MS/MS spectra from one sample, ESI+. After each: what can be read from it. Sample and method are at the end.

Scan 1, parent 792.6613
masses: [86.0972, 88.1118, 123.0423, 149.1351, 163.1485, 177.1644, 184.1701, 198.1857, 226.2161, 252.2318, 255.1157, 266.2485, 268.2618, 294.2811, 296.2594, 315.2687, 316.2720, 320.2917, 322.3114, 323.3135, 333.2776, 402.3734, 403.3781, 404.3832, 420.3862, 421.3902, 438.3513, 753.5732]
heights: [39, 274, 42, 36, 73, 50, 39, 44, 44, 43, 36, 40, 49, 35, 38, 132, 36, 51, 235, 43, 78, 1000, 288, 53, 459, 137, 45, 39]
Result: By mass alone: 163.1485 C12H19+, 88.1118 C5H14N+. tR 645 s.

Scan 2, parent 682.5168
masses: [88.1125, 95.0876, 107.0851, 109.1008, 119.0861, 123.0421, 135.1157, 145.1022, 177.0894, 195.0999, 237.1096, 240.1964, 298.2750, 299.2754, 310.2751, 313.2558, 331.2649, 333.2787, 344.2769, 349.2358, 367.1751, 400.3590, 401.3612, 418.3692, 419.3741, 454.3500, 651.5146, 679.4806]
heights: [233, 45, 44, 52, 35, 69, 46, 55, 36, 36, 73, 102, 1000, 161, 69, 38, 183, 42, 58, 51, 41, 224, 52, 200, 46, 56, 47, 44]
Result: By mass alone: 145.1022 C11H13+, 109.1008 C8H13+, 88.1125 C5H14N+. tR 618 s.

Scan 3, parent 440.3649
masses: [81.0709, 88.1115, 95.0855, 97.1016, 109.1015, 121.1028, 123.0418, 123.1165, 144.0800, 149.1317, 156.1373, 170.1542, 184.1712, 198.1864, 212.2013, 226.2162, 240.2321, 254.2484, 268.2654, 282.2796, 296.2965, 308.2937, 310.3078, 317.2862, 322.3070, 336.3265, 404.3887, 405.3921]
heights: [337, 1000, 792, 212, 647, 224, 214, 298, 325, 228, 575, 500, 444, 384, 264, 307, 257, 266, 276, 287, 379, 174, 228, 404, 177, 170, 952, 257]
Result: Mass differences fit HCl to 404.3887. By mass alone: 123.1165 C9H15+, 109.1015 C8H13+, 97.1016 C7H13+, 95.0855 C7H11+, 88.1115 C5H14N+, 81.0709 C6H9+. tR 591 s.

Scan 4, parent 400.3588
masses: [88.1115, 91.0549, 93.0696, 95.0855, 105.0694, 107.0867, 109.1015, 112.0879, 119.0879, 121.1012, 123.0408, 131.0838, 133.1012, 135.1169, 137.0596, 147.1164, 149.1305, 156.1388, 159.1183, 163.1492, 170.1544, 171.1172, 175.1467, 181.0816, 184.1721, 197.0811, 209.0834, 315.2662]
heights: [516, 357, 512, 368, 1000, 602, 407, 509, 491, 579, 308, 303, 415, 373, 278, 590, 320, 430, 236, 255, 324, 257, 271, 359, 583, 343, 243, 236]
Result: [M+H]+ of C27H45NO; probably amylamine-C22:5, CCC=CCC=CCC=CCC=CCC=CCCCCCC(=O)NCCCCC or a near isomer. Estimated probability 0.76. tR 587 s.
Annotated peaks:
- 171.1172 C13H15+
- 170.1544 C10H20NO+
- 163.1492 C12H19+
- 156.1388 C9H18NO+
- 147.1164 C11H15+
- 135.1169 C10H15+
- 133.1012 C10H13+
- 121.1012 C9H13+
- 109.1015 C8H13+
- 107.0867 C8H11+
- 105.0694 C8H9+
- 95.0855 C7H11+
- 93.0696 C7H9+
- 91.0549 C7H7+
- 88.1115 C5H14N+
Structure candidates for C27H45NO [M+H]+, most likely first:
- amylamine-C22:5, CCC=CCC=CCC=CCC=CCC=CCCCCCC(=O)NCCCCC 47%
- something else 53%

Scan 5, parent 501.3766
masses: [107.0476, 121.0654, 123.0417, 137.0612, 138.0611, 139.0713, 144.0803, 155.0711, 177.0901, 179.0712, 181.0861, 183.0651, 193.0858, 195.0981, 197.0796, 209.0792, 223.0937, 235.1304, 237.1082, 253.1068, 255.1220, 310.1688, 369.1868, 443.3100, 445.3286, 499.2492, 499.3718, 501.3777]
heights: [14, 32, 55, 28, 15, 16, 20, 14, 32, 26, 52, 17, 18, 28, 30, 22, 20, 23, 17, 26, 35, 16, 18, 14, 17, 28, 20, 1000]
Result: By mass alone: 155.0711 C8H11O3+, 121.0654 C8H9O+. tR 618 s.

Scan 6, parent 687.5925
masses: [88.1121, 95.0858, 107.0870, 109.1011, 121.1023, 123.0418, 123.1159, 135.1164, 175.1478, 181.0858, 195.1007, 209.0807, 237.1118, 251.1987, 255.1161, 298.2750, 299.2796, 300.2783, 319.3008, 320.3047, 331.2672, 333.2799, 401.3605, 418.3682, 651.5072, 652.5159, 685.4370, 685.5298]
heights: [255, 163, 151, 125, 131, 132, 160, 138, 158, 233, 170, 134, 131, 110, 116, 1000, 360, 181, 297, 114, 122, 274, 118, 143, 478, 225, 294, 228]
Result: By mass alone: 135.1164 C10H15+, 121.1023 C9H13+, 109.1011 C8H13+, 95.0858 C7H11+, 88.1121 C5H14N+. tR 624 s.

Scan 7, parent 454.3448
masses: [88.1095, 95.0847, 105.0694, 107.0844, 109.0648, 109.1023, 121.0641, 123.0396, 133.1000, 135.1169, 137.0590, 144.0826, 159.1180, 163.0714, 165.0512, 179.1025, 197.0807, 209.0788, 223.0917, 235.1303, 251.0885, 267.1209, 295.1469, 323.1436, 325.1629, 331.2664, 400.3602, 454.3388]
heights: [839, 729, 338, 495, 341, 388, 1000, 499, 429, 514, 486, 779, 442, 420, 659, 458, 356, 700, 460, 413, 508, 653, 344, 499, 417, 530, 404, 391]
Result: By mass alone: 159.1180 C12H15+, 135.1169 C10H15+, 105.0694 C8H9+. tR 583 s.

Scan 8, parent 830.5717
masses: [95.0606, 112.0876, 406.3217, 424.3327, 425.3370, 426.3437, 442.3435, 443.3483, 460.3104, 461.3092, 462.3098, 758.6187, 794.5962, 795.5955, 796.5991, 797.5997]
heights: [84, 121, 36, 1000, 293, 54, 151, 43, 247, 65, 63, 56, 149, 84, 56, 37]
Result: Mass differences fit HCl to 794.5962. By mass alone: 95.0606 C5H7N2+. tR 600 s.

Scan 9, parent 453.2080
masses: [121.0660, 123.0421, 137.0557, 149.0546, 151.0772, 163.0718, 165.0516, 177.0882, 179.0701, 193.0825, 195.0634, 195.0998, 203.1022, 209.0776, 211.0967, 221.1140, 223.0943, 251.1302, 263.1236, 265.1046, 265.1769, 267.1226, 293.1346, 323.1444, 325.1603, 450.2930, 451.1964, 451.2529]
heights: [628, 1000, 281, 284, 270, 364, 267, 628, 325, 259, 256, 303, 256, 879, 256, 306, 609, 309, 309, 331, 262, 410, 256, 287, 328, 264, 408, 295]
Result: Tentative composition C21H34NaO9+. This scan alone may not settle the call. tR 702 s.

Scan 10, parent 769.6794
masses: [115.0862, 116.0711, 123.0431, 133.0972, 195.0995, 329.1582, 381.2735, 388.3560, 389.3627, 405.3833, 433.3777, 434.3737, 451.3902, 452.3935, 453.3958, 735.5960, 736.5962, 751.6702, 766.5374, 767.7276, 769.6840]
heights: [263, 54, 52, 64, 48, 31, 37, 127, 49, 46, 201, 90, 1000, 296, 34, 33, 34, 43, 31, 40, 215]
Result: By mass alone: 133.0972 C5H13N2O2+, 116.0711 C5H10NO2+, 115.0862 C5H11N2O+. tR 604 s.

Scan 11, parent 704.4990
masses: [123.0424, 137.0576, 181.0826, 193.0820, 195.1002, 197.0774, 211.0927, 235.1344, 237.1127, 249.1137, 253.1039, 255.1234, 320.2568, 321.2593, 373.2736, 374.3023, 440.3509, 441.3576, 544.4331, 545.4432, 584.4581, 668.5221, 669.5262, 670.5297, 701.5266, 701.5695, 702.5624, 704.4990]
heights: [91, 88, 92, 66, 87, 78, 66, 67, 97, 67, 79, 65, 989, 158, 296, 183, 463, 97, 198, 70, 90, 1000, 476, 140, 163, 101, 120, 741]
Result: Mass differences fit HCl to 668.5221. tR 624 s.

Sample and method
Acquired on: maXis
This injection: run type: standard; method: LC-MS/MS positive mode, maXis Q-ToF; material: synthetic N-acyl amide mixture from C22:3 fatty acid
Data set: Synthetic mixtures of acyl amides
Keywords: acyl amides, lipid
MassIVE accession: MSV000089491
